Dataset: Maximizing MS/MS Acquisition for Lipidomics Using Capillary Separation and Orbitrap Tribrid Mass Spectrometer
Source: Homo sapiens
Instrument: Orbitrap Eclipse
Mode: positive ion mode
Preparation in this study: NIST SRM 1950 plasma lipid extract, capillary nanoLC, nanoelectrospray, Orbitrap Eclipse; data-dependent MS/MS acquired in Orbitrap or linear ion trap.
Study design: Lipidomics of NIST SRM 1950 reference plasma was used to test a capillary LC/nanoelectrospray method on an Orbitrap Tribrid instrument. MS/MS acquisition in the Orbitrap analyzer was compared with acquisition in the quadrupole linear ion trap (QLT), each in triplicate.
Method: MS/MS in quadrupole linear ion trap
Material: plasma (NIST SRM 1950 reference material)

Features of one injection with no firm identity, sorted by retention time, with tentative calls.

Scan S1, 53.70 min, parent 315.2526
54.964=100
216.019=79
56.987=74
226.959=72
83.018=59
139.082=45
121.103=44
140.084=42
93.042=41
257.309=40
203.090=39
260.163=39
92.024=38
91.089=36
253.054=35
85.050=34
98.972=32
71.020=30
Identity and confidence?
Best ion formula, uncertain: C18H35O4+. This scan alone may not settle the call. Much of the strong signal is not assigned to this ion.

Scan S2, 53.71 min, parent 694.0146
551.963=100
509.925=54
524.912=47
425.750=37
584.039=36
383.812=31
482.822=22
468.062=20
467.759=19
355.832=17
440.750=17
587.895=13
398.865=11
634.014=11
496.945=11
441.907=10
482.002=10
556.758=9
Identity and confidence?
Reads as inorganic or metal-containing ion. Confidence 0.65.

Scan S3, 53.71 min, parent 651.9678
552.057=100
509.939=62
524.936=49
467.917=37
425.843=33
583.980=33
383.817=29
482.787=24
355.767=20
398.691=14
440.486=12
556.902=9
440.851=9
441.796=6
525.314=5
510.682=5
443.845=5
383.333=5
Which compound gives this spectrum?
Reads as inorganic or metal-containing ion. Confidence 0.65.

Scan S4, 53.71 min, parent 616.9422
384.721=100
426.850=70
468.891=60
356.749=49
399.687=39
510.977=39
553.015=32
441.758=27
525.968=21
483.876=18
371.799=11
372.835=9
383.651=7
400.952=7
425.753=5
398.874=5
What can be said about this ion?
Reads as inorganic or metal-containing ion. Confidence 0.65.

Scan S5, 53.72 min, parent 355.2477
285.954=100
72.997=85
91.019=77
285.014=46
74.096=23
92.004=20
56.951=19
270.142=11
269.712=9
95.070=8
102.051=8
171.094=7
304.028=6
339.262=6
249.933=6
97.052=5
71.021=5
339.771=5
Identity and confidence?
Reads as siloxane background ion. This scan alone may not settle the call. Confidence 0.93.

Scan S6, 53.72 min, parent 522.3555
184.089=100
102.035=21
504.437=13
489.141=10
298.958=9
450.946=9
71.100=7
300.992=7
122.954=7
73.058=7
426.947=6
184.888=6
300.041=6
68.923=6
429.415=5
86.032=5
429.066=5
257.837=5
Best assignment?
Best ion formula, uncertain: C26H53NO7P+. Confidence 0.66.

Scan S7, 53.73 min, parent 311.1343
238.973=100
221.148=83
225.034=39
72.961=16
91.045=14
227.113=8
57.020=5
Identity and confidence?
Reads as siloxane background ion. This scan alone may not settle the call. Confidence 0.93.

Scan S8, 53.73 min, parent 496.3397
184.000=100 C3H7NO6P+
104.108=60
440.166=16
478.259=12
384.139=10
86.040=8
133.046=5
313.234=5
88.093=4
89.031=4
Which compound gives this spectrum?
Best ion formula, uncertain: C24H51NO7P+. Class: Glycerophospholipids. Confidence 0.88.
